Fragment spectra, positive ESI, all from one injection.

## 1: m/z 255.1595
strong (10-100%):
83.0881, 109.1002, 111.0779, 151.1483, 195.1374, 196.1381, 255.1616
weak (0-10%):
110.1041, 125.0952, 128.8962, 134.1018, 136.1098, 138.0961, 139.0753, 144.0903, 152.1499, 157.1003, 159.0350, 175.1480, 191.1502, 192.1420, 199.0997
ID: Best ion formula, uncertain: C14H23O4+. It comes off at 3.1 min.
Peak assignments: 109.1002: C8H13+ loss of C6H10O4; 125.0952: C8H13O+ loss of C6H10O3; 139.0753: C8H11O2+ loss of C6H12O2; 151.1483: C11H19+ loss of C3H4O4; 157.1003: C12H13+ loss of C2H10O4; 175.1480: C13H19+ loss of CH4O4; 195.1374: C12H19O2+ loss of C2H4O2
Chance of each structure for C14H22O4 [M+H]+: methyl 2,3,5-triethyl-4,6-dioxocyclohexane-1-carboxylate, CCC1C(=O)C(CC)C(CC)C(C(=O)OC)C1=O 4%; methyl 3-(4-acetyloxy-1-bicyclo[2.2.2]octanyl)propanoate, COC(=O)CCC12CCC(OC(C)=O)(CC1)CC2 4%; acetyl 2-(2,2-dimethylpropanoyl)cyclohexane-1-carboxylate, CC(=O)OC(=O)C1CCCCC1C(=O)C(C)(C)C 3%; something else 89%

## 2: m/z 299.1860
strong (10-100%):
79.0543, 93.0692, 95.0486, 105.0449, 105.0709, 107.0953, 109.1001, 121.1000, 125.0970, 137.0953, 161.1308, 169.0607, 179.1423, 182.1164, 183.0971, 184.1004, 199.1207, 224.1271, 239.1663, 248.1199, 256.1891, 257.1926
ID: Best ion formula, uncertain: C16H27O5+. This scan alone may not settle the call. It comes off at 3.1 min.

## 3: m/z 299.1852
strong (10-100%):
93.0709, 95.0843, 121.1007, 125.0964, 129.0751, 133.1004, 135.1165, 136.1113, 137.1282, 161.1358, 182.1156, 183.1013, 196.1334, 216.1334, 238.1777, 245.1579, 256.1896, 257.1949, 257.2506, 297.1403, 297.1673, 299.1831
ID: Best ion formula, uncertain: C16H27O5+. Much of the strong signal is not assigned to this ion. It comes off at 3.1 min.

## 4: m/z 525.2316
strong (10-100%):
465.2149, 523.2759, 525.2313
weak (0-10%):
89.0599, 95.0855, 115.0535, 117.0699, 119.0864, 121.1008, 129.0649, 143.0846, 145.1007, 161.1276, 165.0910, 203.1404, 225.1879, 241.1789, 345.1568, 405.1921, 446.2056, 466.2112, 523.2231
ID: Best ion formula, uncertain: C24H38NaO11+. This scan alone may not settle the call. It comes off at 3.1 min.

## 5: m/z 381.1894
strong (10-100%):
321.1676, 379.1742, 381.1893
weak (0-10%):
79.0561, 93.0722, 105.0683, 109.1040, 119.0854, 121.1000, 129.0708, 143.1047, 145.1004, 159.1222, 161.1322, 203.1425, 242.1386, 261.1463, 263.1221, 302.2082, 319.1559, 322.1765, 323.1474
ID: Best ion formula, uncertain: C18H30NaO7+. This scan alone may not settle the call. It comes off at 3.1 min.
Peak assignments: 119.0854: C9H11+; 121.1000: C9H13+; 145.1004: C11H13+; 161.1322: C12H17+; 203.1425: C14H19O+ loss of C4H11NaO6; 261.1463: C14H22NaO3+ loss of C4H8O4; 322.1765: C18H26O5+•; 381.1893: precursor

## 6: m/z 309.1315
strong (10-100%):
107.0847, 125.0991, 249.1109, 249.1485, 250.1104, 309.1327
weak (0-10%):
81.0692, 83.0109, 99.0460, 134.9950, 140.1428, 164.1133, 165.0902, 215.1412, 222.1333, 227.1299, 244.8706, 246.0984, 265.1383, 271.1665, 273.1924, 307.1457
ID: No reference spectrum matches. No confident formula. Mass differences fit C2H4O2 to 249.1109. Low-mass fragments fit 107.0847 C8H11+, 81.0692 C6H9+. It comes off at 3.1 min.

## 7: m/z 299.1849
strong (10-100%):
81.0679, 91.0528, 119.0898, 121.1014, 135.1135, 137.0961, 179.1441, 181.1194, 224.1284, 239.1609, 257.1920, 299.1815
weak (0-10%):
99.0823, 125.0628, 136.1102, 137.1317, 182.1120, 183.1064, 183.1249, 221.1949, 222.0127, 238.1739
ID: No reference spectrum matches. No confident formula. Mass differences fit C6H10O5 to 137.1317. Low-mass fragments fit 137.1317 C10H17+, 137.0961 C9H13O+, 121.1014 C9H13+. It comes off at 3.1 min.

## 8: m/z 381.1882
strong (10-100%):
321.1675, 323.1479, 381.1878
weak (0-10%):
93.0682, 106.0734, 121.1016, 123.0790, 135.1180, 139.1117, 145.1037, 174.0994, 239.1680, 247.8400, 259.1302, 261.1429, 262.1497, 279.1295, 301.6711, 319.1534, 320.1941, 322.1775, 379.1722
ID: Best ion formula, uncertain: C18H30NaO7+. It comes off at 3.1 min.
Peak assignments: 121.1016: C9H13+; 139.1117: C9H15O+; 259.1302: C14H20NaO3+ loss of C4H10O4; 321.1675: C16H26NaO5+ loss of C2H4O2; 322.1775: C18H26O5+•; 381.1878: precursor

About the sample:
Organism: Homo sapiens
MS platform: maXis
Preparation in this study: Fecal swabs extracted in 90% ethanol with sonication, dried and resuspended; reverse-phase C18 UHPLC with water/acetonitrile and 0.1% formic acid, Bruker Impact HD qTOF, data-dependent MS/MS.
Material: feces (swab extract)
Extract: 90% ethanol
Title: AMG 500 09202016
